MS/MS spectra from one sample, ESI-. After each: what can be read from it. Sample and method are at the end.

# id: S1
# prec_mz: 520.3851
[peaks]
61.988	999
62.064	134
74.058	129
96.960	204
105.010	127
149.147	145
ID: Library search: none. Formula candidates: C27H54NO8-, score 0.19. Energy setting: 27.5.

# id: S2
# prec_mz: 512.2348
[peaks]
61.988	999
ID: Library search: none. Formula candidates: C21H38NO13-, score 0.90. Energy setting: 27.5.

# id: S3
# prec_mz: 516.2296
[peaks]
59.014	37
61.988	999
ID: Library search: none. Formula candidates: C20H38NO14-, score 0.75; C33H30N3O3-, score 0.21. Energy setting: 27.5.

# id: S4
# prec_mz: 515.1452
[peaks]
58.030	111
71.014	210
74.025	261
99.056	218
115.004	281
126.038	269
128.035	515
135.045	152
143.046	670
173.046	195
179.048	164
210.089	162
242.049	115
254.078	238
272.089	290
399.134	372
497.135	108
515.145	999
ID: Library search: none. Formula candidates: C20H27N4O10S-, score 0.29; C23H24ClN6O6-, score 0.16. Neutral losses: H2O to 497.135. Low-mass fragments fit 173.046 C7H9O5-, 143.046 C5H7N2O3-, 128.035 C5H6NO3-, 115.004 C4H3O4-, 99.056 C4H7N2O-, 74.025 C2H4NO2-, 71.014 C3H3O2-, 58.030 C2H4NO-. Possible markers: 74.025 (glycinate). Energy setting: 27.5.

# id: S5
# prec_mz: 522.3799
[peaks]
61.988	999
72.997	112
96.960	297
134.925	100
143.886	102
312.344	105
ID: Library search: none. Formula candidates: C30H52NO6-, score 0.24. Energy setting: 27.5.

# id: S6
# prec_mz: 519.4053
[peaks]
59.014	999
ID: Ion C32H55O5-, likely [M-H]- of C32H56O5; structure open. Energy setting: 27.5.
Annotated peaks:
  m/z 59.014 C2H3O2-

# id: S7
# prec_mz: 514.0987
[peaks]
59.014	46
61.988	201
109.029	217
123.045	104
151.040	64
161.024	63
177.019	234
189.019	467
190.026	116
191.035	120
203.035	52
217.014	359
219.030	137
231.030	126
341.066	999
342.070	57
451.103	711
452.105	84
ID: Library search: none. No formula scored well. Low-mass fragments fit 123.045 C7H7O2-, 109.029 C6H5O2-. Energy setting: 27.5.

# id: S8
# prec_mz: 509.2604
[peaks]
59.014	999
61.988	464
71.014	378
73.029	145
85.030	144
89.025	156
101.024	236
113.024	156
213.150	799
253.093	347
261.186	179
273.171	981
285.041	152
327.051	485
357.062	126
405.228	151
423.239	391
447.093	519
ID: Best ion formula, uncertain: C23H41O12-. Energy setting: 27.5.
Annotated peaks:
  m/z 273.171 C14H25O5-
  m/z 261.186 C17H25O2-
  m/z 253.093 C9H17O8-
  m/z 213.150 C12H21O3-
  m/z 113.024 C5H5O3-
  m/z 101.024 C4H5O3-
  m/z 89.025 C3H5O3-
  m/z 85.030 C4H5O2-
  m/z 73.029 C3H5O2-
  m/z 71.014 C3H3O2-
  m/z 59.014 C2H3O2-

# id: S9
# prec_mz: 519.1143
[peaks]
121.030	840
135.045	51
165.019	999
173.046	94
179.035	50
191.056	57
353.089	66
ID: Ion C24H23O13-, likely [M-H]- of C24H24O13; structure open. Energy setting: 27.5.
Annotated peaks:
  m/z 353.089 C16H17O9- loss of C8H6O4
  m/z 191.056 C7H11O6-
  m/z 179.035 C9H7O4-
  m/z 173.046 C7H9O5-
  m/z 165.019 C8H5O4-
  m/z 135.045 C8H7O2-
  m/z 121.030 C7H5O2-

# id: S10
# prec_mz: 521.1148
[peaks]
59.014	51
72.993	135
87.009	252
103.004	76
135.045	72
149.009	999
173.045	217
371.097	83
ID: Best ion formula, uncertain: C20H25O16-. Energy setting: 27.5.
Annotated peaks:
  m/z 173.045 C7H9O5-
  m/z 149.009 C4H5O6-
  m/z 135.045 C8H7O2-
  m/z 103.004 C3H3O4-
  m/z 87.009 C3H3O3-
  m/z 72.993 C2HO3-
  m/z 59.014 C2H3O2-

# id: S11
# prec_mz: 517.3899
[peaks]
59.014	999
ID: Composition C32H53O5-; not identified further. Energy setting: 27.5.
Annotated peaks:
  m/z 59.014 C2H3O2-
Chance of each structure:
  CC(=O)OC1CC2C3(C)CCC(O)C(C)(C)C3CCC2(C)C2(C)CCC(C3(C)CCC(C(C)(C)O)O3)C12 as [M-H]- 12%
  gamma-Irigermanal, C=C1CCC(C)C(C)(C)C1CCC(C)=CCCC1(C)C(CCCO)C(=C(C)C=O)CCC1(C)O as [M+HCOO]- 4%
  not listed 84%

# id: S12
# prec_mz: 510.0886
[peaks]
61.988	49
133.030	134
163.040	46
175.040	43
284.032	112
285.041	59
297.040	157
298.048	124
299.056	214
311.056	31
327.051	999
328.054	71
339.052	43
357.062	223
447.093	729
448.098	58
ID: Best ion formula, uncertain: C21H20NO14-. Energy setting: 27.5.
Annotated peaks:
  m/z 357.062 C18H13O8- loss of C3H7NO6
  m/z 339.052 C18H11O7- loss of C3H9NO7
  m/z 327.051 C17H11O7- loss of C4H9NO7
  m/z 299.056 C16H11O6-
  m/z 298.048 C16H10O6-•
  m/z 297.040 C16H9O6-
  m/z 285.041 C15H9O6-
  m/z 284.032 C15H8O6-•
  m/z 175.040 C10H7O3-
  m/z 163.040 C9H7O3-
  m/z 133.030 C8H5O2-

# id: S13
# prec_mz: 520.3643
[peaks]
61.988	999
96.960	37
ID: Best ion formula, uncertain: C30H50NO6-. Energy setting: 27.5.

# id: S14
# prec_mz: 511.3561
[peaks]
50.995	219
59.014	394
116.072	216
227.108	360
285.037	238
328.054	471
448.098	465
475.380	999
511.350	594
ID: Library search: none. No formula scored well. Neutral losses: HCl to 475.380. Low-mass fragments fit 116.072 C5H10NO2-, 59.014 C2H3O2-. Energy setting: 27.5.

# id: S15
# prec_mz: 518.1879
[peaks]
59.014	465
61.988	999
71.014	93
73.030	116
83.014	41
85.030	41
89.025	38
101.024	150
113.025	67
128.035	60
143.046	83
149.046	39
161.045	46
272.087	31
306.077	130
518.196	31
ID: Best ion formula, uncertain: C22H32NO13-. Energy setting: 27.5.
Annotated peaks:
  m/z 161.045 C6H9O5-
  m/z 128.035 C5H6NO3-
  m/z 113.025 C5H5O3-
  m/z 101.024 C4H5O3-
  m/z 85.030 C4H5O2-
  m/z 83.014 C4H3O2-
  m/z 73.030 C3H5O2-
  m/z 71.014 C3H3O2-
  m/z 59.014 C2H3O2-

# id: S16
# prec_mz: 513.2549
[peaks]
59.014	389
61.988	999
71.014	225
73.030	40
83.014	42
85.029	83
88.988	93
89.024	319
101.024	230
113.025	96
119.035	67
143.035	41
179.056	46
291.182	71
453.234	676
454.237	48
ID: Composition C22H41O13-; not identified further. Energy setting: 27.5.
Annotated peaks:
  m/z 453.234 C20H37O11- loss of C2H4O2
  m/z 291.182 C14H27O6-
  m/z 179.056 C6H11O6-
  m/z 143.035 C6H7O4-
  m/z 119.035 C4H7O4-
  m/z 113.025 C5H5O3-
  m/z 101.024 C4H5O3-
  m/z 89.024 C3H5O3-
  m/z 88.988 C2HO4-
  m/z 85.029 C4H5O2-
  m/z 83.014 C4H3O2-
  m/z 73.030 C3H5O2-
  m/z 71.014 C3H3O2-
  m/z 59.014 C2H3O2-

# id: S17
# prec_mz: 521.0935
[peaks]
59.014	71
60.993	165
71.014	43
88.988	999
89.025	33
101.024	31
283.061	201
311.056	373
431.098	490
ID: Best ion formula, uncertain: C23H21O14-. Energy setting: 27.5.
Annotated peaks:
  m/z 311.056 C17H11O6-
  m/z 283.061 C16H11O5-
  m/z 88.988 C2HO4-
  m/z 71.014 C3H3O2-
  m/z 60.993 CHO3-
  m/z 59.014 C2H3O2-

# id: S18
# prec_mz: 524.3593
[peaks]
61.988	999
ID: Best ion formula, uncertain: C29H50NO7-. Energy setting: 27.5.

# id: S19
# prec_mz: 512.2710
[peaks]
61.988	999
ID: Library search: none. Formula candidates: C22H42NO12-, score 0.85. Energy setting: 27.5.

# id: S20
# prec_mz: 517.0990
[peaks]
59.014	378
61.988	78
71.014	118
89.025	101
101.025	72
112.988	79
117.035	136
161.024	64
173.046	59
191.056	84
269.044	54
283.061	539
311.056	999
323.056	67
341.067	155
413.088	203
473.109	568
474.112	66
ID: [M-H]- of C24H22O13; best candidate, uncertain: O=C(O)CC(=O)OCC1OC(c2c(O)cc(O)c3c(=O)cc(-c4ccc(O)cc4)oc23)C(O)C(O)C1O. Class: Flavonoids. Energy setting: 27.5.
Annotated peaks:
  m/z 473.109 C23H21O11- loss of CO2
  m/z 413.088 C21H17O9- loss of C3H4O4
  m/z 341.067 C18H13O7- loss of C6H8O6
  m/z 323.056 C18H11O6- loss of C6H10O7
  m/z 311.056 C17H11O6-
  m/z 283.061 C16H11O5-
  m/z 191.056 C7H11O6-
  m/z 173.046 C7H9O5-
  m/z 161.024 C9H5O3-
  m/z 117.035 C8H5O-
  m/z 112.988 C4HO4-
  m/z 101.025 C4H5O3-
  m/z 89.025 C3H5O3-
  m/z 71.014 C3H3O2-
  m/z 59.014 C2H3O2-
Chance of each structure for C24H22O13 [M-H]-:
  O=C(O)CC(=O)OCC1OC(c2c(O)cc(O)c3c(=O)cc(-c4ccc(O)cc4)oc23)C(O)C(O)C1O 59%
  not listed 41%

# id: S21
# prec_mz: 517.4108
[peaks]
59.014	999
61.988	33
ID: Best ion formula, uncertain: C29H57O7-. Energy setting: 27.5.
Annotated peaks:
  m/z 59.014 C2H3O2-

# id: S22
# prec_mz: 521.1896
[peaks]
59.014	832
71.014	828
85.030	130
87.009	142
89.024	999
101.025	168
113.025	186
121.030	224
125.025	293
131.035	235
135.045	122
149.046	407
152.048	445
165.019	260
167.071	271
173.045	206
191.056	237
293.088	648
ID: Ion C22H33O14-, likely [M+HCOO]- of C21H32O12; structure open. Energy setting: 27.5.
Annotated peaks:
  m/z 293.088 C11H17O9-
  m/z 191.056 C7H11O6-
  m/z 173.045 C7H9O5-
  m/z 167.071 C9H11O3-
  m/z 165.019 C8H5O4-
  m/z 152.048 C8H8O3-•
  m/z 149.046 C5H9O5-
  m/z 135.045 C8H7O2-
  m/z 131.035 C5H7O4-
  m/z 125.025 C6H5O3-
  m/z 121.030 C7H5O2-
  m/z 113.025 C5H5O3-
  m/z 101.025 C4H5O3-
  m/z 89.024 C3H5O3-
  m/z 87.009 C3H3O3-
  m/z 85.030 C4H5O2-
  m/z 71.014 C3H3O2-
  m/z 59.014 C2H3O2-

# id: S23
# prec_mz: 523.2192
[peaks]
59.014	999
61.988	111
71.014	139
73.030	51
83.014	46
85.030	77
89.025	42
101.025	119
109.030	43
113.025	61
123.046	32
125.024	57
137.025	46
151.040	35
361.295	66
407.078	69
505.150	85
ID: Best ion formula, uncertain: C26H35O11-. Energy setting: 27.5.
Annotated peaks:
  m/z 137.025 C7H5O3-
  m/z 125.024 C6H5O3-
  m/z 113.025 C5H5O3-
  m/z 109.030 C6H5O2-
  m/z 101.025 C4H5O3-
  m/z 89.025 C3H5O3-
  m/z 85.030 C4H5O2-
  m/z 83.014 C4H3O2-
  m/z 73.030 C3H5O2-
  m/z 71.014 C3H3O2-
  m/z 59.014 C2H3O2-

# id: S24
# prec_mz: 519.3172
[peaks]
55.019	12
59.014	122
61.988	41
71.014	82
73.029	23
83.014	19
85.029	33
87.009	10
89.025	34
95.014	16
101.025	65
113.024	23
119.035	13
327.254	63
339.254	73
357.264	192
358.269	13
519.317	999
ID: Composition C26H47O10-; not identified further. Energy setting: 27.5.
Annotated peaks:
  m/z 519.317 precursor
  m/z 327.254 C19H35O4- loss of C7H12O6
  m/z 119.035 C4H7O4-
  m/z 113.024 C5H5O3-
  m/z 101.025 C4H5O3-
  m/z 95.014 C5H3O2-
  m/z 89.025 C3H5O3-
  m/z 87.009 C3H3O3-
  m/z 85.029 C4H5O2-
  m/z 83.014 C4H3O2-
  m/z 73.029 C3H5O2-
  m/z 71.014 C3H3O2-
  m/z 59.014 C2H3O2-
  m/z 55.019 C3H3O-

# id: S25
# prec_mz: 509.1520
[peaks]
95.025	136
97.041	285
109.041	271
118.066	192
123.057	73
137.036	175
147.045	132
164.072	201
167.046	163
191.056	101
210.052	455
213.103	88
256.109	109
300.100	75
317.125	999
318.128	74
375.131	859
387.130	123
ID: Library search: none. No formula scored well. Low-mass fragments fit 167.046 C7H7N2O3-, 123.057 C6H7N2O-, 118.066 C8H8N-, 109.041 C5H5N2O-, 97.041 C4H5N2O-, 95.025 C4H3N2O-. Energy setting: 27.5.

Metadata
Study organism: Tamarindus indica
MS platform: Q Exactive
Title: Reference metabolome of Tamarindus indica, several tissues, redundant spectra removed
